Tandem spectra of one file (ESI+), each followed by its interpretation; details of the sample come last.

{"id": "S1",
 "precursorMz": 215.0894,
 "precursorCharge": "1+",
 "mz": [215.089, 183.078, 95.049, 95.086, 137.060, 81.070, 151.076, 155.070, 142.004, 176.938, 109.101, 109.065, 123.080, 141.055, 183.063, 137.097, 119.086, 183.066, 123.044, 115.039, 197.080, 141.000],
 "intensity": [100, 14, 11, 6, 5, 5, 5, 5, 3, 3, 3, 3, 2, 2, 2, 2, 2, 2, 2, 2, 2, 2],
 "annotation": ["C8H16NaO5+ precursor", "", "C6H7O+", "C7H11+", "C8H9O2+", "C6H9+", "", "C8H11O3+", "", "", "", "C7H9O+", "C8H11O+", "C7H9O3+", "C7H12NaO4+", "", "", "", "C7H7O2+", "C5H7O3+", "", ""]}
Assignment: Tentative composition C8H16NaO5+. The call may need more than this one scan. RT 154 s.

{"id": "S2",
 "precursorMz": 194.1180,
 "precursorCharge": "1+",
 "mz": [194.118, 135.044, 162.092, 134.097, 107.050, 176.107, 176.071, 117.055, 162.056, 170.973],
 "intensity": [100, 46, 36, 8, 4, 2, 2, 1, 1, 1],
 "annotation": ["C11H16NO2+ precursor", "C8H7O2+", "C10H12NO+", "C9H12N+", "C7H7O+", "C11H14NO+", "", "", "", ""]}
Assignment: Ion C11H16NO2+, likely [M+H]+ of C11H15NO2; structure open. RT 155 s.

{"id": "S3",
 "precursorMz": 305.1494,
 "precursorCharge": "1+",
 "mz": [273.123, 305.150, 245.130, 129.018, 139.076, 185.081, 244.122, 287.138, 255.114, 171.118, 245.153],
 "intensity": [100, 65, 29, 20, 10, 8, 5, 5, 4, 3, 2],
 "annotation": ["C15H17N2O3+", "C16H21N2O4+ precursor", "C14H17N2O2+", "C5H5O4+", "C8H11O2+", "C9H13O4+", "", "", "C15H15N2O2+", "", ""]}
Assignment: Tentative composition C16H21N2O4+. This scan alone may not settle the call. RT 198 s.
Possible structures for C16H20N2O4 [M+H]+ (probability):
  Tomaymycin, CC=C1CC2C(OC)Nc3cc(O)c(OC)cc3C(=O)N2C1 (0.24)
  not listed (0.76)

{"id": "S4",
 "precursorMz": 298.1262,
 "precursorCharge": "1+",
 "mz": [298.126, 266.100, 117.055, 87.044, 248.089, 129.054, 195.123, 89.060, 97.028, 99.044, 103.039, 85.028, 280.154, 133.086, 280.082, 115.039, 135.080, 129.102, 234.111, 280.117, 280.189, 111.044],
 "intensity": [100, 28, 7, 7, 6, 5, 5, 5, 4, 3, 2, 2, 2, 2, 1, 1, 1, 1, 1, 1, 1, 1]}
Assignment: Losses from the precursor: CH4O to 266.100. By mass alone: 133.086 C6H13O3+, 129.054 C6H9O3+, 117.055 C5H9O3+, 103.039 C4H7O3+, 99.044 C5H7O2+, 97.028 C5H5O2+, 89.060 C4H9O2+, 87.044 C4H7O2+, 85.028 C4H5O2+. Ranked ion formulas (unconfirmed): C12H21NNaO6+, score 0.32. RT 199 s.

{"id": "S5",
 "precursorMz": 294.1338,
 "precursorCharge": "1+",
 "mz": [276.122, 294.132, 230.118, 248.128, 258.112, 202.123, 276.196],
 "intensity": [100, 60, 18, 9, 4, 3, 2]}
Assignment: Ion C15H20NO5+, likely [M+H]+ of C15H19NO5; structure open. RT 211 s.

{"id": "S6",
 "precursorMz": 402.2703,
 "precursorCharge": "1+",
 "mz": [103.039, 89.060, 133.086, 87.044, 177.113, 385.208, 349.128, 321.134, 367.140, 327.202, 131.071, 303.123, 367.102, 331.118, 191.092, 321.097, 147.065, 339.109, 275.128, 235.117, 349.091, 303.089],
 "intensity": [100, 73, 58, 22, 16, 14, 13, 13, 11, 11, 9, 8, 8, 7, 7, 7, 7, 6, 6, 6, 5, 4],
 "annotation": ["C4H7O3+", "C4H9O2+", "C6H13O3+", "C4H7O2+", "C8H17O4+", "", "", "", "", "C14H31O8+", "C6H11O3+", "", "", "", "C8H15O5+", "", "C6H11O4+", "", "", "", "", ""]}
Assignment: [M+NH4]+ of C17H36O9; best candidate, uncertain: COCCOCCOCCOCCOCCOCCOCCOCCO. RT 216 s.
Possible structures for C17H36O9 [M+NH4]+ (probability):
  COCCOCCOCCOCCOCCOCCOCCOCCO (0.53)
  not listed (0.47)

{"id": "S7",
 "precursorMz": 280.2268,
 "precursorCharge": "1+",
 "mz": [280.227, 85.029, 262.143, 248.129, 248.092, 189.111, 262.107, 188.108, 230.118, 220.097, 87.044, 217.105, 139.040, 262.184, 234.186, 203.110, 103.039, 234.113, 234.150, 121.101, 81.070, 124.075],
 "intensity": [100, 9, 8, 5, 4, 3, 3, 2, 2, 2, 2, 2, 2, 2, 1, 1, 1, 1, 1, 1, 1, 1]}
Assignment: Tentative composition C17H30NO2+. The call may need more than this one scan. RT 223 s.

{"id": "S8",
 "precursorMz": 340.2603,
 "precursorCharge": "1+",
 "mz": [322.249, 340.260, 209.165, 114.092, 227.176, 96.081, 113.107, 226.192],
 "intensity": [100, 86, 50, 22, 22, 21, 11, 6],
 "annotation": ["C18H32N3O2+", "C18H34N3O3+ precursor", "C12H21N2O+", "C6H12NO+", "C12H23N2O2+", "C6H10N+", "C6H13N2+", "C12H24N3O+"]}
Assignment: Likely O=C1CCCCCNC(=O)CCCCCNC(=O)CCCCCN1 (C18H33N3O3, [M+H]+). Likely class: Lactams. RT 224 s.
Possible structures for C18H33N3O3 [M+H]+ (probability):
  O=C1CCCCCNC(=O)CCCCCNC(=O)CCCCCN1 (0.75)
  not listed (0.25)

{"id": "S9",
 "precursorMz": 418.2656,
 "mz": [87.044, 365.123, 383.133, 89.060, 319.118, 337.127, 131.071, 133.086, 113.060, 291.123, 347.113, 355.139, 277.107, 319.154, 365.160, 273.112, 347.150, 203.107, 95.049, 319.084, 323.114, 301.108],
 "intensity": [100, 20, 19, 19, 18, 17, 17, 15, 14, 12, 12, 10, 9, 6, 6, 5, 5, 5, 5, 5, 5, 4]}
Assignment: By mass alone: 133.086 C6H13O3+, 131.071 C6H11O3+, 113.060 C6H9O2+, 89.060 C4H9O2+, 87.044 C4H7O2+. RT 225 s.

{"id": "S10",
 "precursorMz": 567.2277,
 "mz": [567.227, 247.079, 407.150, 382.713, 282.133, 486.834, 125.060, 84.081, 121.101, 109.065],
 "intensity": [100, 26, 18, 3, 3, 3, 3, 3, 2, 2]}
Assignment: By mass alone: 125.060 C7H9O2+, 121.101 C9H13+, 109.065 C7H9O+, 84.081 C5H10N+. Ranked ion formulas (unconfirmed): C29H35N4O6S+, score 0.10. RT 231 s.

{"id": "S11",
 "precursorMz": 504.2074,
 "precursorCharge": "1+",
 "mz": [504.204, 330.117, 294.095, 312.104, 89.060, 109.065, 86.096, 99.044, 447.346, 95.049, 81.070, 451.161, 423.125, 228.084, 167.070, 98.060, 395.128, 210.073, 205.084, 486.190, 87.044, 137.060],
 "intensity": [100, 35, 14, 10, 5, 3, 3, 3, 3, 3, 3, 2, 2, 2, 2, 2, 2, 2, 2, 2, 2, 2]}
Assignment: By mass alone: 137.060 C8H9O2+, 109.065 C7H9O+, 99.044 C5H7O2+, 98.060 C5H8NO+, 95.049 C6H7O+, 89.060 C4H9O2+, 87.044 C4H7O2+, 86.096 C5H12N+, 81.070 C6H9+. RT 232 s.

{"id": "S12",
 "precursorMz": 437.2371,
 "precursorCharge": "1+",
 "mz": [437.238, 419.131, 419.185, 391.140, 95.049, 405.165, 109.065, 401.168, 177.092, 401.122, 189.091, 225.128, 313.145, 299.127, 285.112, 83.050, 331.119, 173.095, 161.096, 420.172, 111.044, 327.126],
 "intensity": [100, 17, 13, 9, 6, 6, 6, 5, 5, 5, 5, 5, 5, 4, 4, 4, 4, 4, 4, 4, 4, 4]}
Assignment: By mass alone: 111.044 C6H7O2+, 109.065 C7H9O+, 95.049 C6H7O+, 83.050 C5H7O+. RT 234 s.

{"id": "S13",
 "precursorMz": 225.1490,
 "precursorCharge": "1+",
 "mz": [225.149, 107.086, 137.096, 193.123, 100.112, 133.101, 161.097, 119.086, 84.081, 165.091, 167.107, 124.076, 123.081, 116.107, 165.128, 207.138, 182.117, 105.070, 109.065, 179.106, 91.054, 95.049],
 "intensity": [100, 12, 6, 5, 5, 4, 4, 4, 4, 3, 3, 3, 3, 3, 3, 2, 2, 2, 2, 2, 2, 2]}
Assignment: Losses from the precursor: H2O to 207.138, CH4O to 193.123, C2H6O to 179.106, C2H4O2 to 165.128. By mass alone: 167.107 C10H15O2+, 165.128 C11H17O+, 137.096 C9H13O+, 133.101 C10H13+, 123.081 C8H11O+, 119.086 C9H11+, 116.107 C6H14NO+, 109.065 C7H9O+, 107.086 C8H11+, 105.070 C8H9+, 100.112 C6H14N+, 95.049 C6H7O+, 91.054 C7H7+. RT 236 s.

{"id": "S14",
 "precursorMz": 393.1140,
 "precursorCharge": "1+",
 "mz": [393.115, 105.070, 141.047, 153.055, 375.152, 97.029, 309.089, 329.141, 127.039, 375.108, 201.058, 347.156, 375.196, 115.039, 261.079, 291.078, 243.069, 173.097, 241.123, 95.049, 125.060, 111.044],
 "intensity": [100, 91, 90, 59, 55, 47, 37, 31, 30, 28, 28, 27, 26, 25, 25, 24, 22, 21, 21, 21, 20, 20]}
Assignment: By mass alone: 153.055 C8H9O3+, 127.039 C6H7O3+, 125.060 C7H9O2+, 115.039 C5H7O3+, 111.044 C6H7O2+, 105.070 C8H9+, 97.029 C5H5O2+, 95.049 C6H7O+. RT 239 s.

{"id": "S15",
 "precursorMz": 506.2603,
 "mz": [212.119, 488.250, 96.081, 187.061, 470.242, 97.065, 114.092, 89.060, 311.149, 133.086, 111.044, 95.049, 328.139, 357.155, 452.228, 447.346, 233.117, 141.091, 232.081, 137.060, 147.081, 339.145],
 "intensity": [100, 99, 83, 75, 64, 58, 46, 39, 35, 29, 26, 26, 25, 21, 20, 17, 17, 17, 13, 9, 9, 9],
 "annotation": ["", "C23H38NO10+", "C6H10N+", "C8H11O5+", "", "C6H9O+", "C6H12NO+", "C4H9O2+", "C16H23O6+", "C6H13O3+", "C6H7O2+", "C6H7O+", "C15H22NO7+", "C17H25O8+", "C23H34NO8+", "", "C14H17O3+", "C8H13O2+", "C9H14NO6+", "C8H9O2+", "C10H11O+", ""]}
Assignment: Ion C23H40NO11+, likely [M+H]+ of C23H39NO11; structure open. RT 243 s.

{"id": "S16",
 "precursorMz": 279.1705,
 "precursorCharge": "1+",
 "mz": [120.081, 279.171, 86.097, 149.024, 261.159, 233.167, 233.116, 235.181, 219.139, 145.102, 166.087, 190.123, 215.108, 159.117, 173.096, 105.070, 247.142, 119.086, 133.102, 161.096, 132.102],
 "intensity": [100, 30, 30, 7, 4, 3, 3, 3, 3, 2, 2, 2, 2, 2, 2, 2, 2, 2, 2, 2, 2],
 "annotation": ["C8H10N+", "C15H23N2O3+ precursor", "C5H12N+", "C8H5O3+", "", "", "", "", "", "", "", "", "", "", "", "", "", "", "", "", ""]}
Assignment: Tentatively H-Phe-Leu-OH, CC(C)CC(NC(=O)C(N)Cc1ccccc1)C(=O)O or a related isomer (C15H22N2O3, [M+H]+). Likely class: Carboxylic acids and derivatives. RT 252 s.

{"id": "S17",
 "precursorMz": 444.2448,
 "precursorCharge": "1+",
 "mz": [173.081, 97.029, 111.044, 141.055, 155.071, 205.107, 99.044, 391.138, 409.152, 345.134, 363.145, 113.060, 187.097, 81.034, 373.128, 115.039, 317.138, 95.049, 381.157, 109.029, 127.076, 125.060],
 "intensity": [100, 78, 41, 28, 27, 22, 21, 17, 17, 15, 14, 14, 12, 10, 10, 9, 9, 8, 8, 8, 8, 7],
 "annotation": ["C8H13O4+", "C5H5O2+", "C6H7O2+", "C7H9O3+", "C8H11O3+", "C9H17O5+", "C5H7O2+", "", "", "", "", "C6H9O2+", "C9H15O4+", "C5H5O+", "", "C5H7O3+", "", "C6H7O+", "", "C6H5O2+", "C7H11O2+", "C7H9O2+"]}
Assignment: Ion C18H38NO11+, likely [M+NH4]+ of C18H34O11; structure open. Likely class: Organooxygen compounds. RT 253 s.
Possible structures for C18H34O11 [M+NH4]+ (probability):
  COCC1OC(OC2C(COC)OC(O)C(OC)C2OC)C(OC)C(OC)C1O (0.27)
  COCC1OC(OC2C(CO)OC(O)C(OC)C2OC)C(OC)C(OC)C1OC (0.06)
  not listed (0.67)

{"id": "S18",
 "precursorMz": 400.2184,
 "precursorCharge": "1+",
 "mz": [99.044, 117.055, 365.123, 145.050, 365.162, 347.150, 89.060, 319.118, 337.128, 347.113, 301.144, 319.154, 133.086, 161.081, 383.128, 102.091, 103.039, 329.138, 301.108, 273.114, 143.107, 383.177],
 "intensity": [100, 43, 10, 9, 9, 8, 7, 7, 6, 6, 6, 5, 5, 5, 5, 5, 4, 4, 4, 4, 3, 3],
 "annotation": ["C5H7O2+", "C5H9O3+", "", "C6H9O4+", "", "", "C4H9O2+", "", "", "", "", "", "C6H13O3+", "C7H13O4+", "", "", "C4H7O3+", "", "", "", "", ""]}
Assignment: Ion C16H34NO10+, likely [M+NH4]+ of C16H30O10; structure open. RT 270 s.

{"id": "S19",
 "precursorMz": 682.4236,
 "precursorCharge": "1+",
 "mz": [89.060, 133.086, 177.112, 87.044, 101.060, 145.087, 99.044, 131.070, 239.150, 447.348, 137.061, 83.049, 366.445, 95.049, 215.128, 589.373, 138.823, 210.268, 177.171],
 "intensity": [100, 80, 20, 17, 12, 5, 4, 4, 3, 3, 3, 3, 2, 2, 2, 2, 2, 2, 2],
 "annotation": ["C4H9O2+", "C6H13O3+", "C8H17O4+", "C4H7O2+", "C5H9O2+", "C7H13O3+", "", "", "", "", "", "", "", "", "", "", "", "", ""]}
Assignment: Ion C29H64NO16+, likely [M+NH4]+ of C29H60O16; structure open. RT 271 s.
Possible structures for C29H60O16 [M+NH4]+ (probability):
  OCCOCCOCCOCCOCCOCCOCCOCC(O)COCCOCCOCCOCCOCCOCCO (in silico) (0.09)
  COC(O)COCCOCCOCCOCCOCCOCCOCCOCCOCCOCCOCCOCCOCCO (0.05)
  OCCOCCOCCOCCOCCOCCOCC(O)CC(O)COCCOCCOCCOCCOCCOCCO (in silico) (0.03)
  not listed (0.83)

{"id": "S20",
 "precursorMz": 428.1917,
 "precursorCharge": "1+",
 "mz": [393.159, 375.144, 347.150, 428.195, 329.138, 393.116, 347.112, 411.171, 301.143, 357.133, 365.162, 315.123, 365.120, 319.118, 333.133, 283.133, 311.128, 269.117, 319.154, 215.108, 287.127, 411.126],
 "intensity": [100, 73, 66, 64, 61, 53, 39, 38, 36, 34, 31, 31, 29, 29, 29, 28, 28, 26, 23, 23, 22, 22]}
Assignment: No confident match or formula. RT 272 s.

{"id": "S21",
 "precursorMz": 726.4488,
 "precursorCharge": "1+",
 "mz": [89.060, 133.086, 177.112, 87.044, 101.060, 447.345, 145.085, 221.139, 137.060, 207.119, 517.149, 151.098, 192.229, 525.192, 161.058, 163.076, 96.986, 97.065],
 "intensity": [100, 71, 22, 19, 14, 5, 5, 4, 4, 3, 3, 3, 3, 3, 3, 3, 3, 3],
 "annotation": ["C4H9O2+", "C6H13O3+", "C8H17O4+", "C4H7O2+", "C5H9O2+", "", "C7H13O3+", "", "", "", "", "", "", "", "", "", "", ""]}
Assignment: Ion C31H68NO17+, likely [M+NH4]+ of C31H64O17; structure open. Likely class: Glycerolipids. RT 279 s.
Possible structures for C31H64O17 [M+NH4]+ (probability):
  OCCOCCOCCOCCOCCOCCOCCOCC(O)COCCOCCOCCOCCOCCOCCOCCO (in silico) (0.07)
  OCCOCCOCCOCCOCCOCCOCCOCCOCC(O)COCCOCCOCCOCCOCCOCCO (in silico) (0.03)
  not listed (0.90)

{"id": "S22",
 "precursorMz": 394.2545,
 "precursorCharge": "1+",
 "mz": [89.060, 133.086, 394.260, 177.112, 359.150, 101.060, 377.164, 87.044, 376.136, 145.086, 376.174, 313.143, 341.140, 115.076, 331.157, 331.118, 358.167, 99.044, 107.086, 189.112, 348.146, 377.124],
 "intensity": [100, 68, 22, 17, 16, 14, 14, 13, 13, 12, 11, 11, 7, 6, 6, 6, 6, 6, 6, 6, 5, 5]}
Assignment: By mass alone: 145.086 C7H13O3+, 133.086 C6H13O3+, 115.076 C6H11O2+, 107.086 C8H11+, 101.060 C5H9O2+, 99.044 C5H7O2+, 89.060 C4H9O2+, 87.044 C4H7O2+. Ranked ion formulas (unconfirmed): C17H36N3O7+, score 0.13. RT 285 s.

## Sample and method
Organism listed for the study: Coral reef
Study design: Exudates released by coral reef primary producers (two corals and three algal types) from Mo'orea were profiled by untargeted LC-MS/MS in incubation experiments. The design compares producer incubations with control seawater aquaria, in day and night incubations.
Preparation in this study: Solid-phase extraction of dissolved organic matter from seawater incubations; LC-MS/MS on Q Exactive; feature-based molecular networking with MZmine2.
Material: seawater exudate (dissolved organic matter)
Setting: coral reef, Mo'orea (mesocosm incubation)
Data set: IIN - Coral Reef Metabolites Moorea
Keywords: GNPS, iin, coral reef, Moorea
Accession: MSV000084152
